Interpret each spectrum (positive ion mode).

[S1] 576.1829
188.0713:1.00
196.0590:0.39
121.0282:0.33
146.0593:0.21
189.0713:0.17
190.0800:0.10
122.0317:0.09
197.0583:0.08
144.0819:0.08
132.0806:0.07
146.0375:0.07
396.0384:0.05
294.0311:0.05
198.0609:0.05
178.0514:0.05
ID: No formula scored well. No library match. Retention 0.9 min.

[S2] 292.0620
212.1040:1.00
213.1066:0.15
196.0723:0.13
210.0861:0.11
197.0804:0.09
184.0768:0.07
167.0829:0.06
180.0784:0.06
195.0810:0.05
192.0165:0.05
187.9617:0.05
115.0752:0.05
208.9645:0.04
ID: Precursor loses SO3 to 212.1040. Tentative formulas, best first: C12H15NNaO4S+ (score 0.12, explains 81%). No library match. Retention 4.3 min.

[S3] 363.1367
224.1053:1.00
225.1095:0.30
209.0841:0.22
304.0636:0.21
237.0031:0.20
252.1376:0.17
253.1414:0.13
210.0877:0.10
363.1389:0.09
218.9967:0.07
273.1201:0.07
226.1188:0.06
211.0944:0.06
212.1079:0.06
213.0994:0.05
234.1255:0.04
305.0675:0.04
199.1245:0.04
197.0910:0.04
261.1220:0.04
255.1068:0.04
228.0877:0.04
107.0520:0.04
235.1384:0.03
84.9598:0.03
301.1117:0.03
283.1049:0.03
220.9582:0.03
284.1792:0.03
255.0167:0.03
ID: Precursor loses C3H9N to 304.0636. Tentative formulas, best first: C18H23N2O4S+ (score 0.35, explains 93%). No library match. Retention 3.7 min.

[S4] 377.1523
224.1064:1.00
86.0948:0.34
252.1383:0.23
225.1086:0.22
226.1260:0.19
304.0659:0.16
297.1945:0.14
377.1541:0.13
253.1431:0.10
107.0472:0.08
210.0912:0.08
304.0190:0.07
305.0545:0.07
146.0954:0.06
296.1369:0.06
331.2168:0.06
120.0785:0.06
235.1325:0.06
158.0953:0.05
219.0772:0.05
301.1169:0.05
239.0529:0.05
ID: Precursor loses SO3 to 297.1945. Small ions: 86.0948 C5H12N+. Commonly read as 86.0948 (leucine or isoleucine immonium), though other structures fit. Tentative formulas, best first: C19H25N2O4S+ (score 0.40, explains 82%). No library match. Retention 3.7 min.

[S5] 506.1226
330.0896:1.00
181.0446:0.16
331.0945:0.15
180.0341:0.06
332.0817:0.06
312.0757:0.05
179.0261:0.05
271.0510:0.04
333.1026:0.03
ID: Precursor loses C6H8O6 to 330.0896. Tentative formulas, best first: C22H24N3O9S+ (score 0.10, explains 100%). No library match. Retention 2.7 min.

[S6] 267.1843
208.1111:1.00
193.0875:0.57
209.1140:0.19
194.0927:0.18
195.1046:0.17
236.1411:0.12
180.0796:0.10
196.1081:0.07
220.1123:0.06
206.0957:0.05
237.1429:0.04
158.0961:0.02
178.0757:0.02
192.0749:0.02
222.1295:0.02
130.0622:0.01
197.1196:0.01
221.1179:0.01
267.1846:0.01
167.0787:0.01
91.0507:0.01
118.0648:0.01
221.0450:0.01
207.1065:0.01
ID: Precursor loses CH5N to 236.1411, C3H9N to 208.1111. Peaks explained: 236.1411 C17H18N+, 208.1111 C15H14N+, 180.0796 C13H10N+. [M+H]+ of C18H22N2; best candidate, uncertain: desipramine, CNCCCN1c2ccccc2CCc2ccccc21. Retention 4.4 min.
Candidates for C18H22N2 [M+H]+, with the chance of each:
- desipramine, CNCCCN1c2ccccc2CCc2ccccc21: 0.68
- 3-(3,6-dimethylcarbazol-9-yl)-N-methylpropan-1-amine, CNCCCn1c2ccc(C)cc2c2cc(C)ccc21: 0.03
- not listed: 0.29

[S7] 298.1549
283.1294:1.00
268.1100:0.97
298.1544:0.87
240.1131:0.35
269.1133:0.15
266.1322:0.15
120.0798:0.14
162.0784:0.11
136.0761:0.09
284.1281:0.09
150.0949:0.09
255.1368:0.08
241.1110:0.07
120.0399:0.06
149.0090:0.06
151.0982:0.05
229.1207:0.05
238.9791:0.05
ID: Fragments: 268.1100 C15H14N3O2+, 240.1131 C14H14N3O+. [M+H]+ of C17H19N3O2; best candidate, uncertain: COc1ccc2nc(Cc3ncc(C)c(OC)c3C)[nH]c2c1. Retention 3.3 min.
Candidates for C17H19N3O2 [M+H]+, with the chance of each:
- COc1ccc2nc(Cc3ncc(C)c(OC)c3C)[nH]c2c1: 0.52
- C=C1C(C)=C(OC)C(C)=CN1c1nc2ccc(OC)cc2[nH]1: 0.16
- COc1ccc2c(c1)=NC(C)(c1ncc(C)c(OC)c1C)N=2: 0.04
- not listed: 0.28

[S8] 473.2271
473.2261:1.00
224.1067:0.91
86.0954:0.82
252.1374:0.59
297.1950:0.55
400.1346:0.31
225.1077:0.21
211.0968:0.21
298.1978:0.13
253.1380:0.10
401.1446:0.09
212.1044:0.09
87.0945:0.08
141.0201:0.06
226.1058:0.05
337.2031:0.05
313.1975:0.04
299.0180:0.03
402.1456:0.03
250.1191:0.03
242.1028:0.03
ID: Precursor loses C6H8O6 to 297.1950. Best ion formula, uncertain: C25H33N2O7+. Retention 3.3 min.
Candidates, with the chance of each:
- 2-Hydroxy-imipramine glucuronide, CN(C)CCCN1c2ccccc2CCc2cc(OC3OC(C(=O)O)C(O)C(O)C3O)ccc21 as [M+H]+: 0.34
- CCC(C)C(NC(=O)OC(C)(C)C)C(=O)Oc1ccc2c(c1)oc(=O)c1cc(OC)ccc12 as [M+NH4]+: 0.03
- not listed: 0.63

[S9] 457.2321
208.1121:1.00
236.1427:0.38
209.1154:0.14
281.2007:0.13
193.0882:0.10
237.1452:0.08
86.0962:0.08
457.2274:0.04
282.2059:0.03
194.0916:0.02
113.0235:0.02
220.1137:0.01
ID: Precursor loses C6H8O6 to 281.2007. Peaks explained: 281.2007 C19H25N2+, 236.1427 C17H18N+, 208.1121 C15H14N+, 86.0962 C5H12N+. [M+H]+ of C25H32N2O6; best candidate, uncertain: C[N+](C)(CCCN1c2ccccc2CCc2ccccc21)C1OC(C(=O)[O-])C(O)C(O)C1O. Class: Benzazepines. Retention 4.1 min.
Candidates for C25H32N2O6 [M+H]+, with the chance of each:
- C[N+](C)(CCCN1c2ccccc2CCc2ccccc21)C1OC(C(=O)[O-])C(O)C(O)C1O: 0.64
- C[N+](C)(CCCC1=CC2=CC=CCC2Nc2ccccc21)C1OC(C(=O)[O-])C(O)C(O)C1O: 0.06
- not listed: 0.30

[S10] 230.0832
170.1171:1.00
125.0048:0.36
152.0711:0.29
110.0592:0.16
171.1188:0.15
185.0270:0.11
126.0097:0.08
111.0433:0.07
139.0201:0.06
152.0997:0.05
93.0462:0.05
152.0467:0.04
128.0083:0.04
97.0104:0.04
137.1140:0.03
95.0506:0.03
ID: Best ion formula, uncertain: C10H16NO3S+. A better scan would help confirm this. Retention 0.6 min.
Candidates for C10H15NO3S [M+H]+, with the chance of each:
- CN(C)Cc1ccc(CSCC(=O)O)o1: 0.36
- not listed: 0.64

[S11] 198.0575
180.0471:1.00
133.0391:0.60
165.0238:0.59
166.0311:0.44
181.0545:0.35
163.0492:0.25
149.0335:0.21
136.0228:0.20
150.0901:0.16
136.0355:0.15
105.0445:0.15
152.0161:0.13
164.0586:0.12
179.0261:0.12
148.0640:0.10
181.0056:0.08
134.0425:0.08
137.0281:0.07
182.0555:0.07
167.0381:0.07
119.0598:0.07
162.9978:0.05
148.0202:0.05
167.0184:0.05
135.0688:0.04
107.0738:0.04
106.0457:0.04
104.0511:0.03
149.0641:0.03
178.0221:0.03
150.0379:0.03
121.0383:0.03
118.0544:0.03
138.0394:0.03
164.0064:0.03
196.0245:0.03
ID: Precursor loses H2O to 180.0471, CH4O to 166.0311, C2H6O to 152.0161. Fragments: 180.0471 C9H10NOS+, 166.0311 C8H8NOS+, 152.0161 C7H6NOS+, 150.0901 C9H12NO+, 148.0202 C8H6NS+, 136.0228 C7H6NS+. Best ion formula, uncertain: C9H12NO2S+. Retention 3.5 min.

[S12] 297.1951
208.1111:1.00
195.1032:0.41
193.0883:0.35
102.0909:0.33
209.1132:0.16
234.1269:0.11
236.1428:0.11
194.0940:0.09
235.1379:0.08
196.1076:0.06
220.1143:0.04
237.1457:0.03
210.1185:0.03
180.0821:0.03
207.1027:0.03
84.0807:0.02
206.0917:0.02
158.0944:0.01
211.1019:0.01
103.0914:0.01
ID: Main product ions: 208.1111 C15H14N+, 102.0909 C5H12NO+. [M+H]+ of C19H24N2O, probably Imipraminoxide, C[N+](C)([O-])CCCN1c2ccccc2CCc2ccccc21. Class: Benzazepines. Retention 4.6 min.
Candidates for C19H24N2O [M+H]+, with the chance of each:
- Imipraminoxide, C[N+](C)([O-])CCCN1c2ccccc2CCc2ccccc21: 0.83
- not listed: 0.17

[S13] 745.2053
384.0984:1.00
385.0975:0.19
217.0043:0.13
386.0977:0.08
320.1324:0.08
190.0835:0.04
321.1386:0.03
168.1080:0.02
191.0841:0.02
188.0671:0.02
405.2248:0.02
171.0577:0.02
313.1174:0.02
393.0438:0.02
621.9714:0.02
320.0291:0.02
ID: [2M+Na]+ of C17H19N3O4S, probably Omeprazole sulfone, COc1ccc2nc(S(=O)(=O)Cc3ncc(C)c(OC)c3C)[nH]c2c1. Another ion of the same compound would help confirm this. Retention 3.9 min.

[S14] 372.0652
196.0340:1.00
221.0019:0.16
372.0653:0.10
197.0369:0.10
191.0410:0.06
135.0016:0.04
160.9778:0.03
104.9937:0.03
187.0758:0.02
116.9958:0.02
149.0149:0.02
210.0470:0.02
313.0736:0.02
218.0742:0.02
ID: Precursor loses C6H8O6 to 196.0340. Tentative formulas, best first: C15H19NO6PS+ (score 0.22, explains 100%). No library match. Retention 0.4 min.

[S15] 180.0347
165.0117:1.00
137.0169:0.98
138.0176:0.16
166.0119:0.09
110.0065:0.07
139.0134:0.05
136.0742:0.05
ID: No formula scored well. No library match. Retention 3.7 min.

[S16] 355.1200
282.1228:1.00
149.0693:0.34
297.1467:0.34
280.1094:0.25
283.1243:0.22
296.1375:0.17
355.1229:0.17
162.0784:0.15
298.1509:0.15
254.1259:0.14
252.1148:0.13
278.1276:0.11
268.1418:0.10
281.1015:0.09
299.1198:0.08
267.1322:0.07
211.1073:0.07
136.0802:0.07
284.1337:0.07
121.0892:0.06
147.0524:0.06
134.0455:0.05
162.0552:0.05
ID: Reads as metal adduct ion. Retention 3.6 min.

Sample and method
Source: Homo sapiens
Instrument: maXis
Study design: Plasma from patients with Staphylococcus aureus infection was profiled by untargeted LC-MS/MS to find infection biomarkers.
Material: plasma
Project: S aureus infection biomarkers
Repository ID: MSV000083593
